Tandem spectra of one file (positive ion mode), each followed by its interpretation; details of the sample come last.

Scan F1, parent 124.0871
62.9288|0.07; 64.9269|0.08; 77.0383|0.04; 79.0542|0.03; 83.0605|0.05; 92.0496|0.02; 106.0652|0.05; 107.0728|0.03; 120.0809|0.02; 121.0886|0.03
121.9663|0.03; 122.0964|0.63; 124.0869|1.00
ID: Ion formula probably C6H10N3+. Eluted at 24.0 min.

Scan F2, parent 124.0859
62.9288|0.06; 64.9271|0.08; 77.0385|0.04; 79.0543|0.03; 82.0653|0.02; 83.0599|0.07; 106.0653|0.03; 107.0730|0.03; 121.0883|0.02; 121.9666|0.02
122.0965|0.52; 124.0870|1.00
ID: Fragments with one fitting formula: 83.0599 C4H7N2+, 79.0543 C6H7+, 77.0385 C6H5+. Eluted at 24.1 min.

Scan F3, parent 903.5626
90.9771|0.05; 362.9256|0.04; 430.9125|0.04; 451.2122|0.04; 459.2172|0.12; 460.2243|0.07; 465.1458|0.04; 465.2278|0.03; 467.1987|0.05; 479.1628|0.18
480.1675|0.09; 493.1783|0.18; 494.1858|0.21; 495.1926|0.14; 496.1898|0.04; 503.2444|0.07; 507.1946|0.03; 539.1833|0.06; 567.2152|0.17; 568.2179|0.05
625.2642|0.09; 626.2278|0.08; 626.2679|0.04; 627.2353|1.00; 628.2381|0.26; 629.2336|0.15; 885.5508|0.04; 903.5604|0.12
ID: Ion formula probably C55H75N4O7+. The call may need more than this one scan. Some main peaks are unassigned, so the spectrum may be mixed. Eluted at 23.7 min.

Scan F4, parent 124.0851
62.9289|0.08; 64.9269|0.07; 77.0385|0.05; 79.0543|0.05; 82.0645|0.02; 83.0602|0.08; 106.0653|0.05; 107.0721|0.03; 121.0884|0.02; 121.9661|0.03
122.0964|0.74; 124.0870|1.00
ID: Fragments with one fitting formula: 83.0602 C4H7N2+, 79.0543 C6H7+, 77.0385 C6H5+. Eluted at 24.0 min.

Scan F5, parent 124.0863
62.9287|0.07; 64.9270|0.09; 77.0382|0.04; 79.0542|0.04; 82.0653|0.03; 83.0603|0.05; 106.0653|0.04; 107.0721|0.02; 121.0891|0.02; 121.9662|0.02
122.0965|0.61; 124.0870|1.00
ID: Ion formula probably C6H10N3+. The call may need more than this one scan. Eluted at 23.8 min.

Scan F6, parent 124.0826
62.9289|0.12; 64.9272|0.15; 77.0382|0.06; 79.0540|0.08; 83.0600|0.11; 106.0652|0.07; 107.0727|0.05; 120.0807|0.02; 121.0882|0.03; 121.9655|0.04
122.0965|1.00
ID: Unknown. Eluted at 23.7 min.

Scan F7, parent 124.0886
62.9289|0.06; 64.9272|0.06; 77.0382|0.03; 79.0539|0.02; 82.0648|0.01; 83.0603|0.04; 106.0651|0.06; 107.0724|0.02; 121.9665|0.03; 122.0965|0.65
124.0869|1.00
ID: Fragments with one fitting formula: 83.0603 C4H7N2+. Eluted at 23.7 min.

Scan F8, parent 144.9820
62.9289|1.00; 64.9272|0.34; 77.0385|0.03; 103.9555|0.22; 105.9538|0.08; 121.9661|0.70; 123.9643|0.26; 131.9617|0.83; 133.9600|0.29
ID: Reads as inorganic or metal-containing ion. Eluted at 23.6 min.

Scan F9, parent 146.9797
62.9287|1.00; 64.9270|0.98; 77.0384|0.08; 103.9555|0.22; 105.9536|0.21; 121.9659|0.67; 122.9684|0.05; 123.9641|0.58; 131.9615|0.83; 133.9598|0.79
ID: Reads as inorganic or metal-containing ion. Eluted at 23.7 min.

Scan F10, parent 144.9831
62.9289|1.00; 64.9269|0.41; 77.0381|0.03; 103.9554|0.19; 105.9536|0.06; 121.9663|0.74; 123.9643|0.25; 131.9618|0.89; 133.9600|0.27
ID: Reads as inorganic or metal-containing ion. Eluted at 23.6 min.

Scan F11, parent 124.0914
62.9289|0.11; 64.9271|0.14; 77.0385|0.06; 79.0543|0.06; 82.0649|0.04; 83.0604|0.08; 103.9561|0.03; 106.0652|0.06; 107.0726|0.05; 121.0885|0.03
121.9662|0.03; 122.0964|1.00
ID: No confident match or formula. Eluted at 24.0 min.

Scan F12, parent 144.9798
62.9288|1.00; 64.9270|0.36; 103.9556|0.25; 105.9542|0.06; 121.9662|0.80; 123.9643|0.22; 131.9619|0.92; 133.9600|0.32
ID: Reads as inorganic or metal-containing ion. Eluted at 23.7 min.

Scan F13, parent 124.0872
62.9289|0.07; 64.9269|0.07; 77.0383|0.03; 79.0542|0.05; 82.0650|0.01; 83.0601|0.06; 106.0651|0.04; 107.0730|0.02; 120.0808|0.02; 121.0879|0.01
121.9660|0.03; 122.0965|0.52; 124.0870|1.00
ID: Ion formula probably C6H10N3+. Eluted at 24.1 min.

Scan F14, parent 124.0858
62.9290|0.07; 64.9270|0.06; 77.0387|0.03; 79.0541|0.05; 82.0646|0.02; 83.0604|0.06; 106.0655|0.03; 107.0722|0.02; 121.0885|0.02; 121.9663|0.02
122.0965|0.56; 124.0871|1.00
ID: Fragments with one fitting formula: 83.0604 C4H7N2+, 79.0541 C6H7+, 77.0387 C6H5+. Eluted at 23.9 min.

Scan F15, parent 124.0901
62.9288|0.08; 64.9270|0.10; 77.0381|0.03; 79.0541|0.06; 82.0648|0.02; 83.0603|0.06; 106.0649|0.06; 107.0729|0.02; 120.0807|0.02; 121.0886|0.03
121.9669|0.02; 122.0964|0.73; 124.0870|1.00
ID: Fragments with one fitting formula: 79.0541 C6H7+. Eluted at 23.9 min.

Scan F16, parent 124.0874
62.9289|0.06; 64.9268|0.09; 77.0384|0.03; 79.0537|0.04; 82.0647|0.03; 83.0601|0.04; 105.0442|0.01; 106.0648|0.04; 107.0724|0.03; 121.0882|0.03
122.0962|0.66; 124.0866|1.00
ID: Ion formula probably C6H10N3+. Eluted at 23.8 min.

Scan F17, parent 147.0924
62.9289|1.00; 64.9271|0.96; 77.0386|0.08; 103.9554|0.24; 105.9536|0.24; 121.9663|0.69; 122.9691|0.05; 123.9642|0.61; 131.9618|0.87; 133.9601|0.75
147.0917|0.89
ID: Reads as inorganic or metal-containing ion. Eluted at 23.9 min.

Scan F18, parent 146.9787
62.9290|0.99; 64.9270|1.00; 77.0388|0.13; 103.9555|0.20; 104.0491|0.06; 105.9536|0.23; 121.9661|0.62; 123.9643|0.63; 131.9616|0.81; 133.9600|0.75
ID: Reads as inorganic or metal-containing ion. Eluted at 23.8 min.

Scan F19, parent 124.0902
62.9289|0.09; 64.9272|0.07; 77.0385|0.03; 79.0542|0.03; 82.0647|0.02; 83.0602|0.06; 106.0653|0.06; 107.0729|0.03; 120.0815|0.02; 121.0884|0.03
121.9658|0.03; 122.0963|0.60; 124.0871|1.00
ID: No annotation. Eluted at 23.8 min.

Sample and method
Source: Pseudo-nitzschia multistriata
MS platform: Bruker Daltonics maXis series
Material: cell pellet endo-metabolites
Medium: artificial sea water
Title: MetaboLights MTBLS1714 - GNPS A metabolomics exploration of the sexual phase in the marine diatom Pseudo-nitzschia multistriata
